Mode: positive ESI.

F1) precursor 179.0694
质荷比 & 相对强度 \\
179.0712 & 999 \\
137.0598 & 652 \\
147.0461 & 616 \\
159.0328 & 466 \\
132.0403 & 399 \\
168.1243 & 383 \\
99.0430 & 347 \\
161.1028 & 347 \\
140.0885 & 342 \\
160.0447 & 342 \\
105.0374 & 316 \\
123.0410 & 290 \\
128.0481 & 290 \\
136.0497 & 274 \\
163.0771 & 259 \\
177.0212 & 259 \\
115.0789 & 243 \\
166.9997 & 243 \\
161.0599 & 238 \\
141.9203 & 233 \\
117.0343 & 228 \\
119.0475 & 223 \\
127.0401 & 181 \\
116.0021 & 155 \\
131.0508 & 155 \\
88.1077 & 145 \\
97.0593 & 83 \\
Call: Ion formula probably C10H11O3+. Possibly formed in the source. Some main peaks are unassigned, so the spectrum may be mixed. RT 2.2 min.

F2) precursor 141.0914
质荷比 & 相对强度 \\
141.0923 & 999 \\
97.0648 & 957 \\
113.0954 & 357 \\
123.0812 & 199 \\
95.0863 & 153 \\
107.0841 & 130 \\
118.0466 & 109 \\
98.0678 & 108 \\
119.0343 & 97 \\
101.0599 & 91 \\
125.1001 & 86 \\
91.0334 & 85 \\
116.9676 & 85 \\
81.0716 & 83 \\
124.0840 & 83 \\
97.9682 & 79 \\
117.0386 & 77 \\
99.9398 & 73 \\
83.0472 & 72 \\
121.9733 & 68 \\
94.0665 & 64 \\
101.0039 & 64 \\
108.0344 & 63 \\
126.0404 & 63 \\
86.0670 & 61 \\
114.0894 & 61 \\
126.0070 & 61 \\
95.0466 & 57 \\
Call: Ion formula C8H13O2+; adduct and structure open. A better scan would help confirm this. Confidence 0.95. RT 2.2 min.
Peak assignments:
  m/z 95.0863 C7H11+
  m/z 97.0648 C6H9O+
  m/z 101.0599 C5H9O2+
  m/z 113.0954 C7H13O+
  m/z 123.0812 C8H11O+
  m/z 141.0923 precursor

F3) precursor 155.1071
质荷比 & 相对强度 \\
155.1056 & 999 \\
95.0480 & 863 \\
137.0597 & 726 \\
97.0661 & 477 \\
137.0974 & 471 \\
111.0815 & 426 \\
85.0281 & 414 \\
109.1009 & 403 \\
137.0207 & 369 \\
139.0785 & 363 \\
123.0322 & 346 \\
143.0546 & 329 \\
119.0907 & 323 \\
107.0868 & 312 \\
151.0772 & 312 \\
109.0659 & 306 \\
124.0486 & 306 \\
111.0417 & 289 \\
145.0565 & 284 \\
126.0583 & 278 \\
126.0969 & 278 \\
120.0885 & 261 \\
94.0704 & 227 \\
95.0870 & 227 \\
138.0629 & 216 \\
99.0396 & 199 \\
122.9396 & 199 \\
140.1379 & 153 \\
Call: Ion formula C9H15O2+; adduct and structure open. A better scan would help confirm this. RT 2.2 min.

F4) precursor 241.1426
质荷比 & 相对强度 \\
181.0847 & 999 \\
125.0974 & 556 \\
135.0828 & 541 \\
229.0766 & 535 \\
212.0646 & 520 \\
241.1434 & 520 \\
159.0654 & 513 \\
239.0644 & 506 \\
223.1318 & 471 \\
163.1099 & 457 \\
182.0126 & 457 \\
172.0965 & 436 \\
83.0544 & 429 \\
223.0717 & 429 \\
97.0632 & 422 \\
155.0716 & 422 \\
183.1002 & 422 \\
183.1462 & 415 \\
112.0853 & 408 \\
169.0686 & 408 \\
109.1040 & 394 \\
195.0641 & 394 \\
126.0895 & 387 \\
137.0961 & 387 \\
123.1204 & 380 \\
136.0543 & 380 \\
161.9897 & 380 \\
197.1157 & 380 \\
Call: Ion formula probably C13H21O4+. A better scan would help confirm this. Some main peaks are unassigned, so the spectrum may be mixed. RT 2.2 min.

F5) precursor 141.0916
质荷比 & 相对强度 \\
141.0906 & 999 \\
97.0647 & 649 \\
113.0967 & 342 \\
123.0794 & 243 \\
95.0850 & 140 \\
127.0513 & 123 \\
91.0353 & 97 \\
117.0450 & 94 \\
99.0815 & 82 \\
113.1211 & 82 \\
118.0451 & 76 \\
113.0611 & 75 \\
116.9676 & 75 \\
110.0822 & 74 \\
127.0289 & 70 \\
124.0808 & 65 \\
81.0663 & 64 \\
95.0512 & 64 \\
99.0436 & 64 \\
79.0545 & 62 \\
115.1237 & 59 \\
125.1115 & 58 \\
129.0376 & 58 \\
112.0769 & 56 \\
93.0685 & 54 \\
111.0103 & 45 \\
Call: Ion formula C8H13O2+; adduct and structure open. A better scan would help confirm this. Confidence 0.97. RT 2.2 min.
Peak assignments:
  m/z 79.0545 C6H7+
  m/z 95.0850 C7H11+
  m/z 97.0647 C6H9O+
  m/z 99.0436 C5H7O2+
  m/z 99.0815 C6H11O+
  m/z 113.0967 C7H13O+
  m/z 123.0794 C8H11O+
  m/z 141.0906 precursor

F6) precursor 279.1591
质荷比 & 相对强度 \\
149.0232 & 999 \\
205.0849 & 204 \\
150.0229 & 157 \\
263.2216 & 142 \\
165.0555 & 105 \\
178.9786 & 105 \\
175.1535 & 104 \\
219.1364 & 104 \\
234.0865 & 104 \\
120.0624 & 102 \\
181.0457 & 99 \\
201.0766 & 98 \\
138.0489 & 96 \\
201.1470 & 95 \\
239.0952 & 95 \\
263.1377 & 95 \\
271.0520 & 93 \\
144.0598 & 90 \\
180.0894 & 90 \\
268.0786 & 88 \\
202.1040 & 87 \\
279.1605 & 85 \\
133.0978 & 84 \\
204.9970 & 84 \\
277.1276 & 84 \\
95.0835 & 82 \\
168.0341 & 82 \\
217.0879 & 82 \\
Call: Tentatively Dibutyl phthalate, CCCCOC(=O)c1ccccc1C(=O)OCCCC or a related isomer (C16H22O4, [M+H]+). Likely class: Benzene and substituted derivatives. Confidence 0.52. RT 2.2 min.
Structure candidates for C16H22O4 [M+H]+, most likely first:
  Dibutyl phthalate, CCCCOC(=O)c1ccccc1C(=O)OCCCC 24%
  Butyl isobutyl phthalate, CCCCOC(=O)c1ccccc1C(=O)OCC(C)C 12%
  none of these 64%
Peak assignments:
  m/z 149.0232 C8H5O3+
  m/z 165.0555 C9H9O3+
  m/z 205.0849 C12H13O3+
  m/z 279.1605 precursor

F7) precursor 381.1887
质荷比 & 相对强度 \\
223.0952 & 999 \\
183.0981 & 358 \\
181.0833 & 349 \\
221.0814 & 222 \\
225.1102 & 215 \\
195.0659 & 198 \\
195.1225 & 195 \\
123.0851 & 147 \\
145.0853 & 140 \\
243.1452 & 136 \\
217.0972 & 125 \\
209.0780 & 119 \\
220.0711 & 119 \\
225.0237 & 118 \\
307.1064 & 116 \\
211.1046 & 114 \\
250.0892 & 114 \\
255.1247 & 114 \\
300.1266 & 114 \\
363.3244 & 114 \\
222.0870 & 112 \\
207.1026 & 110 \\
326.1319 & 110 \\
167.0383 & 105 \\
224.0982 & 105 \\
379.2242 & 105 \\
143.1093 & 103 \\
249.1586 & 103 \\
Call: Ion formula probably C18H30NaO7+. This spectrum alone may not be enough to confirm it. Confidence 0.65. RT 2.2 min.
Peak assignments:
  m/z 145.0853 C7H13O3+
  m/z 181.0833 C8H14NaO3+
  m/z 183.0981 C8H16NaO3+
  m/z 195.0659 C10H11O4+
  m/z 195.1225 C8H19O5+
  m/z 207.1026 C12H15O3+
  m/z 209.0780 C9H14NaO4+
  m/z 220.0711 C10H13NaO4+•
  m/z 225.1102 C10H18NaO4+

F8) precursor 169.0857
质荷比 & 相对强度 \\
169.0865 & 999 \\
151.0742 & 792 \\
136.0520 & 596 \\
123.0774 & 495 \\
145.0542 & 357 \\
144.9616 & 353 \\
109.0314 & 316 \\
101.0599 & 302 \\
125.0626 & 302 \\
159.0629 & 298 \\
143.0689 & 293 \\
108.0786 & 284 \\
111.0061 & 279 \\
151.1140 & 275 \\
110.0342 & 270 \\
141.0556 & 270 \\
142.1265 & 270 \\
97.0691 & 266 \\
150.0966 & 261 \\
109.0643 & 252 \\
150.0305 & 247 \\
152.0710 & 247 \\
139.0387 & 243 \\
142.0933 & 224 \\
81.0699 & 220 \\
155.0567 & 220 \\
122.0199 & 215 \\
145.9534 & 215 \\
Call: Ion formula C9H13O3+; adduct and structure open. RT 2.2 min.

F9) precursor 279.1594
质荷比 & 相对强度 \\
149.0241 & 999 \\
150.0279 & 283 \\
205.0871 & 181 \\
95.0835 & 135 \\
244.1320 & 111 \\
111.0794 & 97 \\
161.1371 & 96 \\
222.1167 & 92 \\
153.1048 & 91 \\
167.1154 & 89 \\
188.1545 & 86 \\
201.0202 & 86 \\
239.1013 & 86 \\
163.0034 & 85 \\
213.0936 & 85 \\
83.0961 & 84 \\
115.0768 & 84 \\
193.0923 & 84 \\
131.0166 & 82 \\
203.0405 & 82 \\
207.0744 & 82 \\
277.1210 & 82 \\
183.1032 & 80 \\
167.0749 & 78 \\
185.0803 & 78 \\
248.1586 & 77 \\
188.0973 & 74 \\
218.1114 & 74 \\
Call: Tentatively Dibutyl phthalate, CCCCOC(=O)c1ccccc1C(=O)OCCCC or a related isomer (C16H22O4, [M+H]+). Likely class: Benzene and substituted derivatives. Confidence 0.52. RT 2.2 min.
Structure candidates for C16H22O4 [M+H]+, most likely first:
  Dibutyl phthalate, CCCCOC(=O)c1ccccc1C(=O)OCCCC 24%
  Butyl isobutyl phthalate, CCCCOC(=O)c1ccccc1C(=O)OCC(C)C 12%
  none of these 64%
Peak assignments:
  m/z 111.0794 C7H11O+
  m/z 149.0241 C8H5O3+
  m/z 185.0803 C9H13O4+
  m/z 205.0871 C12H13O3+

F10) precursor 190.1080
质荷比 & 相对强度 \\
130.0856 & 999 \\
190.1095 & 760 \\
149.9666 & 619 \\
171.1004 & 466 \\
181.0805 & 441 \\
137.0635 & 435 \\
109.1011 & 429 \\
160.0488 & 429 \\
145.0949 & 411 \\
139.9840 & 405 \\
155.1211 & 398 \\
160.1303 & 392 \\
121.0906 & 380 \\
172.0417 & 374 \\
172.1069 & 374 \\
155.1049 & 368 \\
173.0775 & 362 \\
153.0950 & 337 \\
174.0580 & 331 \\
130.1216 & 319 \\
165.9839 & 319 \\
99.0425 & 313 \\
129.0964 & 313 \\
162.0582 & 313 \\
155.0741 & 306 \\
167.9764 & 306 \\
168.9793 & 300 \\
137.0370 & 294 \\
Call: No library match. Formula: undetermined. Mass differences fit C2H4O2 to 130.0856. RT 2.3 min.

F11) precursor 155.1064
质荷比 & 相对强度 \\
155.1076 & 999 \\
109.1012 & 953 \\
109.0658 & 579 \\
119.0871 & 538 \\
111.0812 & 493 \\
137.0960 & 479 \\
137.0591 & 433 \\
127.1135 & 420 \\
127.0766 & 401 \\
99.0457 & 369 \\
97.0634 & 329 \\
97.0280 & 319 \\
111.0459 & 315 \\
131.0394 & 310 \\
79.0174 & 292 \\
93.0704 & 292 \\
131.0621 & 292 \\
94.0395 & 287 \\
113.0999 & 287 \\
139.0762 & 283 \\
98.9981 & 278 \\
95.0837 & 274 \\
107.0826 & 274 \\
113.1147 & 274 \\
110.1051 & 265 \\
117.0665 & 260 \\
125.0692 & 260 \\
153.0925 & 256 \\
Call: Ion formula C9H15O2+; adduct and structure open. A better scan would help confirm this. RT 2.3 min.

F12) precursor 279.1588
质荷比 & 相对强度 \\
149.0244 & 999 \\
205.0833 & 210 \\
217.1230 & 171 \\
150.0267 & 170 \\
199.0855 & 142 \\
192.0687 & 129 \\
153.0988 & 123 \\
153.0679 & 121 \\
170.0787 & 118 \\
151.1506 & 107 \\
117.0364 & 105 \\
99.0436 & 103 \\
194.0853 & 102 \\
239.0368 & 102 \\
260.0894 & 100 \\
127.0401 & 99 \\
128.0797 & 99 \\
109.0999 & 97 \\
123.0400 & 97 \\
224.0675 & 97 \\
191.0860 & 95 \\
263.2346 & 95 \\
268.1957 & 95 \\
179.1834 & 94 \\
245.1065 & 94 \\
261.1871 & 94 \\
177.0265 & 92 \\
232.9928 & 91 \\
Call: Ion C16H23O4+, likely [M+H]+ of C16H22O4; structure open. RT 2.3 min.

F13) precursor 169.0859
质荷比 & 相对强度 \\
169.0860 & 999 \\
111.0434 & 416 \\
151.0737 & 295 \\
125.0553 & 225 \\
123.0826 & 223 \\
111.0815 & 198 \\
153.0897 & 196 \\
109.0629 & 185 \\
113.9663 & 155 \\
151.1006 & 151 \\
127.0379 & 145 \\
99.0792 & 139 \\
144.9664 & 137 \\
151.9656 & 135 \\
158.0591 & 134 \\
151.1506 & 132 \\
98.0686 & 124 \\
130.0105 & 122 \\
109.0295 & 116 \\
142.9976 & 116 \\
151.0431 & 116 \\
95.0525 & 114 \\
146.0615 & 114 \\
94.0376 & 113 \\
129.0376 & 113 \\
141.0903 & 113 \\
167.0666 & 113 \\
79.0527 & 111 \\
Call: Ion C9H13O3+, likely [M+H]+ of C9H12O3; structure open. RT 2.3 min.

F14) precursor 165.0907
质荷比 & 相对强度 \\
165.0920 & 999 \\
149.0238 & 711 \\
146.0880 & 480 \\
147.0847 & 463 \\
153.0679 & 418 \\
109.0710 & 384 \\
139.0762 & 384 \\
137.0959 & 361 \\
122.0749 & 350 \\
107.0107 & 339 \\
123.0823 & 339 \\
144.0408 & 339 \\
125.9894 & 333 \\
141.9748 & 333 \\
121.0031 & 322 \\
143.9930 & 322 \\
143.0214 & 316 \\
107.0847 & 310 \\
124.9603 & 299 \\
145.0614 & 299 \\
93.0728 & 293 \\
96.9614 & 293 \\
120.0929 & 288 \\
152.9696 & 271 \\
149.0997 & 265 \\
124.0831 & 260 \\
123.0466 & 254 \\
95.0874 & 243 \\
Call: Ion formula probably C10H13O2+. Some main peaks are unassigned, so the spectrum may be mixed. RT 2.3 min.

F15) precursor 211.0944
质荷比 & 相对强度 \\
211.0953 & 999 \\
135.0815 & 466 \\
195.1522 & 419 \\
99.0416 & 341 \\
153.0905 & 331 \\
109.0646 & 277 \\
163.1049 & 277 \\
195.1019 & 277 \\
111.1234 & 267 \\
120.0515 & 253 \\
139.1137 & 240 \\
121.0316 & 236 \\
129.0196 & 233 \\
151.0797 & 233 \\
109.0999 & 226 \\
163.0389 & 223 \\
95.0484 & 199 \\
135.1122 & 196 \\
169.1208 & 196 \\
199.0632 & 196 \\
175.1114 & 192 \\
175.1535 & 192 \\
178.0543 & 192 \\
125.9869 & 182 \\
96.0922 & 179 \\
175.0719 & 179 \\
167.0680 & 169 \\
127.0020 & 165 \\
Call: Ion formula probably C9H16NaO4+. A better scan would help confirm this. Some main peaks are unassigned, so the spectrum may be mixed. RT 2.3 min.

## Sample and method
Listed for the study as a whole: Homo sapiens, environmental samples
MS platform: maXis
Preparation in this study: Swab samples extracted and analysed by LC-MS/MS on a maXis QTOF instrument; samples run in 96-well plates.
Material: house floor surface
Title: Amazon skin and environmental samples
